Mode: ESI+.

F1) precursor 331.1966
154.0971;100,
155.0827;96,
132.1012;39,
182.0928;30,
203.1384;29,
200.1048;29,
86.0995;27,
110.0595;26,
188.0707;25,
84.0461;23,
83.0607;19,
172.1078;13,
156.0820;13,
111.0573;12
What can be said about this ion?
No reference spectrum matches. Formula: undetermined. Low-mass fragments fit 172.1078 C7H14N3O2+, 154.0971 C7H12N3O+, 83.0607 C4H7N2+. It comes off at 2.5 min.

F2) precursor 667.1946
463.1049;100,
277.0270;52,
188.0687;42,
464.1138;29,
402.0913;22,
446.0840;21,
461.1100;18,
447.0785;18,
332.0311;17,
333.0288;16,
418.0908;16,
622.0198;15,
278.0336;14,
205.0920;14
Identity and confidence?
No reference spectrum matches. Formula: undetermined. Neutral losses: C8H13NO5 to 464.1138. It comes off at 2.5 min.

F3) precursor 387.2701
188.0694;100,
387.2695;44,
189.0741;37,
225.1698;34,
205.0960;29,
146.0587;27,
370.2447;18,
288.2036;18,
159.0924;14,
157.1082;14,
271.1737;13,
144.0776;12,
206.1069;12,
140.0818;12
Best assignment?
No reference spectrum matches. Formula: undetermined. Neutral losses: NH3 to 370.2447. Low-mass fragments fit 157.1082 C6H13N4O+, 140.0818 C6H10N3O+. It comes off at 2.5 min.

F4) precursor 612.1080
112.0521;100,
188.0688;17,
161.0589;16,
113.0561;13,
354.1724;12,
81.0377;11,
405.1320;11,
244.0541;11,
442.8925;11,
134.0447;10 C4H8NO4+,
189.0705;10,
541.0099;10,
363.0395;9,
205.1024;9
Which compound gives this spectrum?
Ion formula probably C19H28N5O14P2+. Estimated probability 0.64. It comes off at 2.7 min.
Candidates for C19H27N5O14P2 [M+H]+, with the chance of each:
- Cc1cn(C2CC(O)C(COP(=O)(O)OC3CC(n4ccc(N)nc4=O)OC3COP(=O)(O)O)O2)c(=O)[nH]c1=O, p=0.07
- Cc1cn(C2CC(O)C(COP(=O)(O)OP(=O)(O)OCC3OC(n4ccc(N)nc4=O)CC3O)O2)c(=O)[nH]c1=O, p=0.06
- Cc1cn(C2CC(OP(=O)(O)OCC3OC(n4ccc(N)nc4=O)CC3O)C(COP(=O)(O)O)O2)c(=O)[nH]c1=O, p=0.05
- Cc1cn(C2CC(OP(=O)(O)OCC3OC(n4ccc(N)nc4=O)CC3OP(=O)(O)O)C(CO)O2)c(=O)[nH]c1=O, p=0.04
- other, p=0.78

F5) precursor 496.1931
188.0714;100 C11H10NO2+,
205.0954;26,
146.0598;22 C9H8NO+,
189.0726;12,
118.0624;9,
144.0794;8,
159.0981;8,
261.0491;7 C12H9N2O5+,
147.0561;6 C8H7N2O+,
214.1287;6,
84.0817;6 C5H10N+,
136.0581;6,
190.0791;6,
130.0623;6
What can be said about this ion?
Ion C22H30N3O10+, likely [M+H]+ of C22H29N3O10; structure open. This scan alone may not settle the call. Estimated probability 0.81. It comes off at 2.8 min.

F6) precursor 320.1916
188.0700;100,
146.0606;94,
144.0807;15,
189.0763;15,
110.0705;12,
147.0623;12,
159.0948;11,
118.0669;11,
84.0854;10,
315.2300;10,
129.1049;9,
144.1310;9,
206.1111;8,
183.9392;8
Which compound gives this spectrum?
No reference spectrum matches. Formula: undetermined. Low-mass fragments fit 110.0705 C5H8N3+. It comes off at 2.8 min.

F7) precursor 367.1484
188.0690;100,
146.0595;45 C9H8NO+,
130.0664;41,
144.0783;38,
183.0919;27 C12H11N2+ (C5H12O7 lost),
118.0658;26 C8H8N+,
156.0784;24,
170.0592;23 C11H8NO+ (C6H15NO6 lost),
184.0726;21 C9H12O4+•,
127.0370;20,
333.1149;18,
172.0641;18,
258.1132;17 C15H16NO3+ (C2H7NO4 lost),
169.0820;14 C4H13N2O5+ (C13H10O2 lost)
What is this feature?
Ion formula probably C17H23N2O7+. Estimated probability 0.80. It comes off at 3.1 min.

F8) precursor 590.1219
152.0562;100,
135.0293;24,
153.0563;12 C11H7N+•,
97.0310;11,
374.4130;5,
153.0862;5 C4H13N2O4+,
337.9832;4,
189.0848;4,
321.0817;4,
177.0026;3,
195.0051;3,
136.0271;3,
336.9678;3,
139.1101;3
Identity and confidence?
Tentatively Nc1nc2c(ncn2C2OC(COP(=O)(O)OCC3OC(n4ccc(=O)[nH]c4=O)C(O)C3O)C(O)C2O)c(=O)[nH]1 or a related isomer (C19H24N7O13P, [M+H]+). Class: Purine nucleotides. Estimated probability 0.51. It comes off at 3.2 min.
Candidates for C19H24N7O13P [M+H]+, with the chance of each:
- Nc1nc2c(ncn2C2OC(CO)C(OP(=O)(O)OCC3OC(n4ccc(=O)[nH]c4=O)C(O)C3O)C2O)c(=O)[nH]1, p=0.10
- N=c1nc(O)c2ncn(C3OC(COP(=O)(O)OC4C(O)C(CO)OC4n4ccc(O)nc4=O)C(O)C3O)c2[nH]1, p=0.06
- Nc1nc2c(ncn2C2OC(COP(=O)(O)OC3C(CO)OC(n4ccc(=O)[nH]c4=O)C3O)C(O)C2O)c(=O)[nH]1, p=0.05
- Nc1nc2c(ncn2C2OC(COP(=O)(O)OCC3OC(n4ccc(=O)[nH]c4=O)C(O)C3O)C(O)C2O)c(=O)[nH]1, p=0.04
- other, p=0.75

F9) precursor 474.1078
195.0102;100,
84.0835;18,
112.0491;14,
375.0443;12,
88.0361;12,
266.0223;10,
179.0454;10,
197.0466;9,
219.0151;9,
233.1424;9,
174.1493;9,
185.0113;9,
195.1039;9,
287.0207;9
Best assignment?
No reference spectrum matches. Formula: undetermined. Low-mass fragments fit 174.1493 C9H20NO2+. It comes off at 3.2 min.

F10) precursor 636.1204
136.0610;100,
305.0480;15,
137.0625;15,
161.0588;13,
130.0611;7 C4H8N3O2+,
385.0801;7,
636.1160;6 C20H28N7O13P2+ precursor,
81.0335;6 C5H5O+,
120.9773;5 C2HO6+,
139.0773;5,
445.8643;5,
219.0799;5,
92.0261;5,
269.0600;5
Annotation?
Ion formula probably C20H28N7O13P2+. Estimated probability 0.64. It comes off at 3.4 min.
Candidates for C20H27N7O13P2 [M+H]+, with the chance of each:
- Cc1cn(C2CC(O)C(COP(=O)(O)OC3CC(n4cnc5c(N)ncnc54)OC3COP(=O)(O)O)O2)c(=O)[nH]c1=O, p=0.39
- other, p=0.61

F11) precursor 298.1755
120.0805;100,
129.1021;55,
103.0544;37 C8H7+ (C6H17N3O4 lost),
84.0814;23 C5H10N+,
165.1508;10,
101.1073;9 C5H13N2+ (C9H11NO4 lost),
121.0833;8,
110.0706;7 C5H8N3+ (C9H16O4 lost),
130.1038;7,
151.0860;7 C8H11N2O+ (C6H13NO3 lost),
157.0952;6,
187.1379;6,
228.1722;6,
130.0836;6
Identity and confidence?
Ion formula probably C14H24N3O4+. Another ion of the same compound would help confirm this. Estimated probability 0.62. It comes off at 3.6 min.

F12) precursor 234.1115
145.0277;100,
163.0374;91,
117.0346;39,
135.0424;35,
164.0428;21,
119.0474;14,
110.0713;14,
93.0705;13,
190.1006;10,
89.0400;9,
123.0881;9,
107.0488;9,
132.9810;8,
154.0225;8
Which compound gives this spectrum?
Ion formula probably C13H16NO3+. It comes off at 3.6 min.

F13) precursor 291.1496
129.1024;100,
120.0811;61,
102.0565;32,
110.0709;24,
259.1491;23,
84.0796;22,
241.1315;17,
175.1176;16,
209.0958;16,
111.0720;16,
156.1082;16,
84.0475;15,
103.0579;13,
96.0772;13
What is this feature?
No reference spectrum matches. Formula: undetermined. Low-mass fragments fit 110.0709 C5H8N3+. Often a marker: 110.0709 (histidine immonium); isomers are possible. It comes off at 3.6 min.

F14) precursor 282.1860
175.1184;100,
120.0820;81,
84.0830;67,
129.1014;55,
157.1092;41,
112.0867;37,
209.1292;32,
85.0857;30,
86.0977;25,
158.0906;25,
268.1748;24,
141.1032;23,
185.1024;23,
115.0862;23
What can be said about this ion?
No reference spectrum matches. Formula: undetermined. It comes off at 3.6 min.

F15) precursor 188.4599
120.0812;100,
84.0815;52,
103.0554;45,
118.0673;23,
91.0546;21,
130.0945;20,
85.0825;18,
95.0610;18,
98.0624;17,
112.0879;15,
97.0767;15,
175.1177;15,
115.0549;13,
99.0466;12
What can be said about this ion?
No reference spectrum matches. Formula: undetermined. It comes off at 3.6 min.

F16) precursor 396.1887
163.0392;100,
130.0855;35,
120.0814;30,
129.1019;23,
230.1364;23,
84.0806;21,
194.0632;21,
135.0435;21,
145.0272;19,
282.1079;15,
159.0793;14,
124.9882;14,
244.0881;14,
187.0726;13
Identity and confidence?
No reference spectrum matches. Formula: undetermined. Low-mass fragments fit 84.0806 C5H10N+. Often a marker: 84.0806 (lysine or pipecolate immonium); isomers are possible. It comes off at 3.7 min.

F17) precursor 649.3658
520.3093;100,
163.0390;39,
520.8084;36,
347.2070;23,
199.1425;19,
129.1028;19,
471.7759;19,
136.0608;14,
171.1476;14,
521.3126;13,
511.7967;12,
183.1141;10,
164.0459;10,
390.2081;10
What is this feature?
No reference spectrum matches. Formula: undetermined. It comes off at 3.7 min.

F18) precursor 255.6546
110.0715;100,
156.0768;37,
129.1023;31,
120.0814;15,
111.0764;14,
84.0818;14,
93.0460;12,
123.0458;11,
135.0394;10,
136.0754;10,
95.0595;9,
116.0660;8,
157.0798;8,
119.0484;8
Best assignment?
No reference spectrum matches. Formula: undetermined. It comes off at 3.7 min.

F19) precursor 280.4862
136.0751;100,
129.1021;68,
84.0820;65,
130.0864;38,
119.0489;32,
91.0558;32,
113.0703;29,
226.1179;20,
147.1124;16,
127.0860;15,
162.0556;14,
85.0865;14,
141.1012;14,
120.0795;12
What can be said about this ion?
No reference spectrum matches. Formula: undetermined. It comes off at 3.7 min.

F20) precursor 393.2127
120.0811;100,
130.0497;64 C5H8NO3+,
147.0764;50 C5H11N2O3+,
129.1033;35,
219.1507;24,
110.0720;20 C5H8N3+,
294.1424;18,
84.0842;15,
277.1144;15,
101.0701;13 C4H9N2O+,
136.0742;12 C6H8N4+•,
156.0741;11,
121.0827;11,
216.1332;10 C9H18N3O3+ (C10H11NO2 lost)
Which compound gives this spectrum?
Ion C19H29N4O5+, likely [M+H]+ of C19H28N4O5; structure open. Estimated probability 0.82. It comes off at 3.7 min.
Candidates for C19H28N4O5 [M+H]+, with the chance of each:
- Phe-Val-Gln, CC(C)C(NC(=O)C(N)Cc1ccccc1)C(=O)NC(CCC(N)=O)C(=O)O, p=0.30
- Val-Phe-Gln, CC(C)C(N)C(=O)NC(Cc1ccccc1)C(=O)NC(CCC(N)=O)C(=O)O, p=0.24
- other, p=0.46

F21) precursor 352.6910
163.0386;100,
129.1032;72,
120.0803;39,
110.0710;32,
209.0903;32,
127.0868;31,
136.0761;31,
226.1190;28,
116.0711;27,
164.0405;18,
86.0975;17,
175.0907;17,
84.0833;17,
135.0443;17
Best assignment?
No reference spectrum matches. Formula: undetermined. Low-mass fragments fit 136.0761 C8H10NO+, 127.0868 C6H11N2O+, 116.0711 C5H10NO2+, 110.0710 C5H8N3+. Often a marker: 136.0761 (tyrosine immonium), 110.0710 (histidine immonium); isomers are possible. It comes off at 3.8 min.

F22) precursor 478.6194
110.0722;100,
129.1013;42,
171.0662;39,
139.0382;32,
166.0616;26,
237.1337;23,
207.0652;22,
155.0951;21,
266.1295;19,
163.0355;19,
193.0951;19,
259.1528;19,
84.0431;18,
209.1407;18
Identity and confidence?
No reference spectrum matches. Formula: undetermined. It comes off at 3.8 min.

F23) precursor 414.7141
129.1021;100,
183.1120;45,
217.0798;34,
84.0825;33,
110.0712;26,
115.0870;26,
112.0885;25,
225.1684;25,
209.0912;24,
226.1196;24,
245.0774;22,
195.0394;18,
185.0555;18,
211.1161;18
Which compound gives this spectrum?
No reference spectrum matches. Formula: undetermined. Low-mass fragments fit 115.0870 C5H11N2O+, 110.0712 C5H8N3+. Often a marker: 110.0712 (histidine immonium); isomers are possible. It comes off at 3.8 min.

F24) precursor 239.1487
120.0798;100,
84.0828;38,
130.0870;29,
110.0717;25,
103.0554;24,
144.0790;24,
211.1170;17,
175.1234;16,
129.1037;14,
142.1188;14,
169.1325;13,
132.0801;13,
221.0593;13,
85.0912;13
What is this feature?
Possibly a dimer of the ion at 120.0798. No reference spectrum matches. Formula: undetermined. Neutral losses: C2H4 to 211.1170. Low-mass fragments fit 132.0801 C9H10N+, 130.0870 C6H12NO2+. It comes off at 3.8 min.

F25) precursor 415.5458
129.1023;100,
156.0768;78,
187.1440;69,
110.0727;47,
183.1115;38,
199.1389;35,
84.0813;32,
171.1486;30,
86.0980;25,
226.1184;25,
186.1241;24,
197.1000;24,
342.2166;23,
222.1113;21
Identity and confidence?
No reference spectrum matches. Formula: undetermined. Low-mass fragments fit 84.0813 C5H10N+. Often a marker: 84.0813 (lysine or pipecolate immonium); isomers are possible. It comes off at 3.8 min.

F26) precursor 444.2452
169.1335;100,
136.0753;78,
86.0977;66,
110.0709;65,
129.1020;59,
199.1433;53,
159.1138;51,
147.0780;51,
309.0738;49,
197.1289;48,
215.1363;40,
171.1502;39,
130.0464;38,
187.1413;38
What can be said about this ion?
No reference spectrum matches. Formula: undetermined. Low-mass fragments fit 110.0709 C5H8N3+. Often a marker: 110.0709 (histidine immonium); isomers are possible. It comes off at 3.9 min.

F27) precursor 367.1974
136.0757;100 C8H10NO+,
129.1021;94,
120.0812;40,
283.0596;40,
84.0809;36 C5H10N+,
130.0850;30,
240.1336;30 C11H18N3O3+ (C6H9NO2 lost),
182.0813;29 C9H12NO3+ (C8H15N3O2 lost),
310.1765;29 C15H24N3O4+ (C2H3NO lost),
147.1123;27 C6H15N2O2+,
110.0734;26,
155.0792;25,
86.0992;25,
156.0819;24
Annotation?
Ion formula probably C17H27N4O5+. Estimated probability 0.56. It comes off at 3.9 min.
Candidates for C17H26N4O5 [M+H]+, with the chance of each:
- tyrosylglycyllysine, NCCCCC(NC(=O)CNC(=O)C(N)Cc1ccc(O)cc1)C(=O)O, p=0.15
- Gly-Tyr-Lys, NCCCCC(NC(=O)C(Cc1ccc(O)cc1)NC(=O)CN)C(=O)O, p=0.12
- other, p=0.73

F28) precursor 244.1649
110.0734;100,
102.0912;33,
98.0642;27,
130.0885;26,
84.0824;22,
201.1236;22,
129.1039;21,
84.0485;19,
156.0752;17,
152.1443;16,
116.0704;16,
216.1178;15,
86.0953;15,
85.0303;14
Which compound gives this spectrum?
Ion formula probably C11H22N3O3+. Another ion of the same compound would help confirm this. It comes off at 3.9 min.

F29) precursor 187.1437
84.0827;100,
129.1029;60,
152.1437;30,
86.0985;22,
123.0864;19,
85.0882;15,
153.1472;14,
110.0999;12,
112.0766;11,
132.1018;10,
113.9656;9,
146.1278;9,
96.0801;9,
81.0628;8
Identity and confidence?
Ion C9H19N2O2+, likely [M+H]+ of C9H18N2O2; structure open. Much of the strong signal is not assigned to this ion. It comes off at 4.0 min.

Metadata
Sample origin: Solanum tuberosum
Mass spectrometer: maXis Impact
Strain: All Red
Treatment: Baked
Flesh color: Red
Material: potato tuber
Method: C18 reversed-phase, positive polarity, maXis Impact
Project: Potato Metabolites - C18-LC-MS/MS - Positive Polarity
Tags: Potato metabolites
Repository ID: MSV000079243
